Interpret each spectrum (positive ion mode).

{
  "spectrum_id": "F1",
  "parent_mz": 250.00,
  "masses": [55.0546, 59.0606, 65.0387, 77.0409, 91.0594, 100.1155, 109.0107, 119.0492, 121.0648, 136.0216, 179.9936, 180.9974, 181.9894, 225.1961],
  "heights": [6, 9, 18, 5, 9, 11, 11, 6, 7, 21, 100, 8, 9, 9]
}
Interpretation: Likely siloxane background ion. A better scan would help confirm this. Confidence 0.93. Observed at 890 s.

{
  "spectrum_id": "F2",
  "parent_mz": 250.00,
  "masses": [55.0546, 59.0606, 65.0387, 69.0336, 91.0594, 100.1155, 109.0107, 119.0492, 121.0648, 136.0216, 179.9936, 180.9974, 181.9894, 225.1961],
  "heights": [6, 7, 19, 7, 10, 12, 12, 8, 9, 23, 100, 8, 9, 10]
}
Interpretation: Likely siloxane background ion. A better scan would help confirm this. Confidence 0.93. Observed at 890 s.

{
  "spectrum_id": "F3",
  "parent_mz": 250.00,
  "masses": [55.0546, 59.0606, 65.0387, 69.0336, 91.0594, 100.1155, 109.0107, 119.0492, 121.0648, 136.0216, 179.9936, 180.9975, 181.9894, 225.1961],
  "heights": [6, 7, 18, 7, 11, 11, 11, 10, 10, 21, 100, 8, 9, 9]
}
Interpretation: Likely siloxane background ion. A better scan would help confirm this. Confidence 0.93. Observed at 891 s.

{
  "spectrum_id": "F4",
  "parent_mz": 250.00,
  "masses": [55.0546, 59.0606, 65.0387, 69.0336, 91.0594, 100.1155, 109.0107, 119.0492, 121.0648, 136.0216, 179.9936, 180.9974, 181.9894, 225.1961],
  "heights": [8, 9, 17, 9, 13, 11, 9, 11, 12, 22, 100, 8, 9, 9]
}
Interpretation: Likely siloxane background ion. A better scan would help confirm this. Confidence 0.93. Observed at 891 s.

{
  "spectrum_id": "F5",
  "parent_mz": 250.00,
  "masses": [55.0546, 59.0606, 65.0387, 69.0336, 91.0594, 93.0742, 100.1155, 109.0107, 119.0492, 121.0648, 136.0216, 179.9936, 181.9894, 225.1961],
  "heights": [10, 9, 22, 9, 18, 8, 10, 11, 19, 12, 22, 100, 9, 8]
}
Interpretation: Likely siloxane background ion. A better scan would help confirm this. Confidence 0.93. Observed at 892 s.

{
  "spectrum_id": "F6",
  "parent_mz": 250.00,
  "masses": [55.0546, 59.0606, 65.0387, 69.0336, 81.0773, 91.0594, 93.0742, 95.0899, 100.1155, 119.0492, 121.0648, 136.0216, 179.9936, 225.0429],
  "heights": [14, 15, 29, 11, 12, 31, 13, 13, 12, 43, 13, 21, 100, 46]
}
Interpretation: Likely siloxane background ion. A better scan would help confirm this. Confidence 0.93. Observed at 892 s.

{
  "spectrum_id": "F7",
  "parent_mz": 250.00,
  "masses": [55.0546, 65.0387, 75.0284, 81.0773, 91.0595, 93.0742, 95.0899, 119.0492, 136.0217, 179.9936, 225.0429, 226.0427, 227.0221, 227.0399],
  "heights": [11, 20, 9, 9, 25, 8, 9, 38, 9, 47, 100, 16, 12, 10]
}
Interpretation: Likely siloxane background ion. A better scan would help confirm this. Confidence 0.93. Observed at 893 s.

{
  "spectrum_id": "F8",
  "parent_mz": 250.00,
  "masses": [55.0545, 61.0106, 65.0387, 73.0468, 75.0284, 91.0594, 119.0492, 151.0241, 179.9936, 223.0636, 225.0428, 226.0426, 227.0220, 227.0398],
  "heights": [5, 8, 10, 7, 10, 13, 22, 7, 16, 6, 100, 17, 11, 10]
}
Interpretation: Likely siloxane background ion. Confidence 0.95. Observed at 894 s.

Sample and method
Acquired on: Q Exactive HF-X
Sample metadata: extract: water (water-soluble organic compounds); run type: standard; material: retention time index standard mix
Data set: MCOH LC-Orbitrap HRMS ESI+ WSOC Dataset
